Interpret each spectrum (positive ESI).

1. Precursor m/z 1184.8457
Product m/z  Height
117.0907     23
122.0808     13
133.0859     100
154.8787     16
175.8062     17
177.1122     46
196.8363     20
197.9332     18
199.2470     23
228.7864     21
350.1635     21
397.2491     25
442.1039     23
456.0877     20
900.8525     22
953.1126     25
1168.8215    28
By mass alone: 122.0808 C4H12NO3+, 117.0907 C6H13O2+. Observed at 2.7 min. Collision energy 35.

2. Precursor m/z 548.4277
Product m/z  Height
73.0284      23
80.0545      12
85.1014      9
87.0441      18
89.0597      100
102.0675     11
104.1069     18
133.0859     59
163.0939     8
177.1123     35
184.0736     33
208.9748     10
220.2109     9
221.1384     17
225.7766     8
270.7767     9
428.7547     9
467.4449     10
By mass alone: 104.1069 C5H14NO+, 89.0597 C4H9O2+, 87.0441 C4H7O2+, 85.1014 C6H13+, 73.0284 C3H5O2+. The spectrum may be mixed. Observed at 2.6 min. Collision energy 35.

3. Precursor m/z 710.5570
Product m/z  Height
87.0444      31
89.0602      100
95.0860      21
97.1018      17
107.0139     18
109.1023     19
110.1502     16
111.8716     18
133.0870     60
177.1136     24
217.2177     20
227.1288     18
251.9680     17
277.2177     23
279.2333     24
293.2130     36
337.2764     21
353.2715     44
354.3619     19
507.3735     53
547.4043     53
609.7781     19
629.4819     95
Tentative composition C41H76NO8+. A better scan would help confirm this. Observed at 2.7 min. Collision energy 35.

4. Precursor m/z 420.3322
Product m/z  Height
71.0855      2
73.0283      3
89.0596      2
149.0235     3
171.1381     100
Tentative composition C22H46NO6+. Confidence 0.66. Observed at 2.6 min. Collision energy 35.
Fragment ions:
m/z 171.1381 C10H19O2+

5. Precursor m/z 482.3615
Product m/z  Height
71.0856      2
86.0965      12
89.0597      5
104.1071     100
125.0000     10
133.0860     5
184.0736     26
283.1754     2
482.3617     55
A weak lead: LPC O-16:0, C24H52NO6P, [M+H]+. Confidence 0.52. Observed at 2.6 min. Collision energy 35.
Fragment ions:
m/z 86.0965 C5H12N+
m/z 104.1071 C5H14NO+
m/z 125.0000 C2H6O4P+
m/z 184.0736 C5H15NO4P+
m/z 482.3617 C24H53NO6P+ (precursor)

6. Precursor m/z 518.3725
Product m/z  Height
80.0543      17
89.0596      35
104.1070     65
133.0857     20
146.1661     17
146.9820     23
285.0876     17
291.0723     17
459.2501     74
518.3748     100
By mass alone: 104.1070 C5H14NO+, 89.0596 C4H9O2+. Observed at 2.6 min. Collision energy 35.

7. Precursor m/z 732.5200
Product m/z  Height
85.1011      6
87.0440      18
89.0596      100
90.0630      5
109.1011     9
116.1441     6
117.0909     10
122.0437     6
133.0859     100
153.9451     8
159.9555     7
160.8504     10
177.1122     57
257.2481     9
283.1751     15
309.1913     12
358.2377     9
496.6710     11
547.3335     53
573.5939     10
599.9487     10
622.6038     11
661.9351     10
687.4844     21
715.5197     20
By mass alone: 117.0909 C6H13O2+, 109.1011 C8H13+, 89.0596 C4H9O2+, 87.0440 C4H7O2+, 85.1011 C6H13+. Observed at 2.6 min. Collision energy 35.

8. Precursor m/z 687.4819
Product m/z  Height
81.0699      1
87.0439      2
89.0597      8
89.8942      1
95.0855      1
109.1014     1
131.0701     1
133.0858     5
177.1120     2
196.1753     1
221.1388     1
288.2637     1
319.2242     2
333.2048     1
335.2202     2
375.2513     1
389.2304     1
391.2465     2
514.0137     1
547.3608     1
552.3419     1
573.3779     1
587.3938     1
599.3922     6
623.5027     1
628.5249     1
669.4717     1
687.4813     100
Ion C39H68NaO8+, likely [M+Na]+ of C39H68O8; structure open. Confidence 0.85. Observed at 2.6 min. Collision energy 35.
Fragment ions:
m/z 81.0699 C6H9+
m/z 87.0439 C4H7O2+
m/z 95.0855 C7H11+
m/z 109.1014 C8H13+
m/z 131.0701 C6H11O3+
m/z 319.2242 C18H32NaO3+
m/z 389.2304 C21H34NaO5+
m/z 573.3779 C32H54NaO7+
m/z 587.3938 C33H56NaO7+
m/z 599.3922 C34H56NaO7+ (loss of C5H12O)
m/z 669.4717 C39H66NaO7+ (loss of H2O)
m/z 687.4813 C39H68NaO8+ (precursor)

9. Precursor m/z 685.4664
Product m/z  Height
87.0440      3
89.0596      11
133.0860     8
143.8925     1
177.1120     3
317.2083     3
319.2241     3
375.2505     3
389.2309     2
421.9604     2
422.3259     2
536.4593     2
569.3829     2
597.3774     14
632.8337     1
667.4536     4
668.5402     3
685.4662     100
Ranked ion formulas (unconfirmed): C39H66NaO8+ (79% of fragment height). The first would be C39H66O8 as [M+Na]+. Under C39H66NaO8+: assigned ions: 667.4536 C39H64NaO7+, 597.3774 C34H54NaO7+, 569.3829 C33H54NaO6+, 375.2505 C21H36NaO4+, 319.2241 C18H32NaO3+, 317.2083 C18H30NaO3+, 87.0440 C4H7O2+. Precursor loses H2O to 667.4536. Observed at 2.7 min. Collision energy 35.

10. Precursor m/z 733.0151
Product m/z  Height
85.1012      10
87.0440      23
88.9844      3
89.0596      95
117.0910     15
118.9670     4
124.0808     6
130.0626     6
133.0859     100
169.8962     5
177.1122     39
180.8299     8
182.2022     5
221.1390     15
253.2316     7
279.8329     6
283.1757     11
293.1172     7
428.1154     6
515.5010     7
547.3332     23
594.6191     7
By mass alone: 117.0910 C6H13O2+, 89.0596 C4H9O2+, 87.0440 C4H7O2+, 85.1012 C6H13+. Observed at 2.6 min. Collision energy 35.

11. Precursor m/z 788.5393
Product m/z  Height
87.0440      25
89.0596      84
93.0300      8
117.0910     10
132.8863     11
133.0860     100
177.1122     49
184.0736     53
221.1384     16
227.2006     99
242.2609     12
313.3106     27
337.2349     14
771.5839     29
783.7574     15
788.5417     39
By mass alone: 117.0910 C6H13O2+, 89.0596 C4H9O2+, 87.0440 C4H7O2+. Observed at 2.6 min. Collision energy 35.

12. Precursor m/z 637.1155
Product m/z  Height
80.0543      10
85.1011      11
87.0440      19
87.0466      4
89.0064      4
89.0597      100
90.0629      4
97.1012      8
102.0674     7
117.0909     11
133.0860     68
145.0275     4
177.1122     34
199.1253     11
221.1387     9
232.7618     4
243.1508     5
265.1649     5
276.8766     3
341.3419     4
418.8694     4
Ranked ion formulas (unconfirmed): C24H30O18P+ (75% of fragment height). By mass alone: 117.0909 C6H13O2+, 97.1012 C7H13+, 89.0597 C4H9O2+, 87.0440 C4H7O2+, 85.1011 C6H13+. The spectrum may be mixed. Observed at 2.7 min. Collision energy 35.

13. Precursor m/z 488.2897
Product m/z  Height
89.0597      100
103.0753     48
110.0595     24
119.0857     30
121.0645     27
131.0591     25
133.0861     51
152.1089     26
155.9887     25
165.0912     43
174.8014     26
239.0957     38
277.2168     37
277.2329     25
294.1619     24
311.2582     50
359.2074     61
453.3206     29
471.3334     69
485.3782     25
By mass alone: 165.0912 C10H13O2+, 121.0645 C8H9O+, 119.0857 C9H11+, 103.0753 C5H11O2+, 89.0597 C4H9O2+. Observed at 2.6 min. Collision energy 35.

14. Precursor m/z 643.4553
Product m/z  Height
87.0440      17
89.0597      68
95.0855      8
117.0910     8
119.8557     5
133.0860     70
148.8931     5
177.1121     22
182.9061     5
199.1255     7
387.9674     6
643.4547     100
By mass alone: 117.0910 C6H13O2+, 95.0855 C7H11+, 89.0597 C4H9O2+, 87.0440 C4H7O2+. The spectrum may be mixed. Observed at 2.7 min. Collision energy 35.

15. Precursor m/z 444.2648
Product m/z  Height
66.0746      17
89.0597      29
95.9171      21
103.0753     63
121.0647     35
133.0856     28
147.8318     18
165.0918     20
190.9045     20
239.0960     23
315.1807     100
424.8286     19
Ranked ion formulas (unconfirmed): C19H44NO6P2+ (67% of fragment height). By mass alone: 121.0647 C8H9O+, 103.0753 C5H11O2+, 89.0597 C4H9O2+. Observed at 2.7 min. Collision energy 35.

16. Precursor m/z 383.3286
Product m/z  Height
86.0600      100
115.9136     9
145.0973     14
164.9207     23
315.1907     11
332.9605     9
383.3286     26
By mass alone: 145.0973 C6H13N2O2+, 86.0600 C4H8NO+. Observed at 2.6 min. Collision energy 35.

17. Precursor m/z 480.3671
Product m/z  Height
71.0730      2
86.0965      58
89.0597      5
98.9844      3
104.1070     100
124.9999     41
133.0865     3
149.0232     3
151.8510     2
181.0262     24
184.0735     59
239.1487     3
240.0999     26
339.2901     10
By mass alone: 104.1070 C5H14NO+, 89.0597 C4H9O2+, 86.0965 C5H12N+. The spectrum may be mixed. Observed at 2.6 min. Collision energy 35.

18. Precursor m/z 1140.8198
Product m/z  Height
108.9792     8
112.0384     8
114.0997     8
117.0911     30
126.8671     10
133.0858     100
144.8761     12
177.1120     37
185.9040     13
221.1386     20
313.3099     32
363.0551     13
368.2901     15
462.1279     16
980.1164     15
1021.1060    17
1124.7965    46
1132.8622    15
Tentatively Polyethylene glycol cetyl ether, CCCCCCCCCCCCCCCCOCCOCCOCCOCCOCCOCCOCCOCCOCCOCCOCCOCCOCCOCCOCCOCCOCCOCCOCCOCCO or a related isomer (C56H114O21, [M+NH4]+). Confidence 0.57. Observed at 2.7 min. Collision energy 35.
Fragment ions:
m/z 117.0911 C6H13O2+
m/z 177.1120 C8H17O4+
m/z 221.1386 C10H21O5+
m/z 313.3099 C20H41O2+
m/z 363.0551 C13H15O12+
Possible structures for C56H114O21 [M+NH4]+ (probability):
Polyethylene glycol cetyl ether, CCCCCCCCCCCCCCCCOCCOCCOCCOCCOCCOCCOCCOCCOCCOCCOCCOCCOCCOCCOCCOCCOCCOCCOCCOCCO: 57%
something else: 43%

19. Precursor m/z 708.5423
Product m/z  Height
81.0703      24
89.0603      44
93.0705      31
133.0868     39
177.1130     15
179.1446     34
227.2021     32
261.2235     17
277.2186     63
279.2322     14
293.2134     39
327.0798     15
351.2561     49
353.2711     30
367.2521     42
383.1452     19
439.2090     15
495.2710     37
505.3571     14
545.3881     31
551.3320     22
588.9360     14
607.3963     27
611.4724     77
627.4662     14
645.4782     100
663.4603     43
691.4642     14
Tentative composition C41H74NO8+. This spectrum alone may not be enough to confirm it. Observed at 2.7 min. Collision energy 35.

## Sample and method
Source: Homo sapiens
Acquired on: Obitrap ID-X Tribrid
Sample metadata: method: reversed-phase C18, positive ESI, lipidomics; clinical group: deceased body donor; decomposition stage: Fresh; time: 2-10 days (fresh, pre-placement); material: tibial bone
Study: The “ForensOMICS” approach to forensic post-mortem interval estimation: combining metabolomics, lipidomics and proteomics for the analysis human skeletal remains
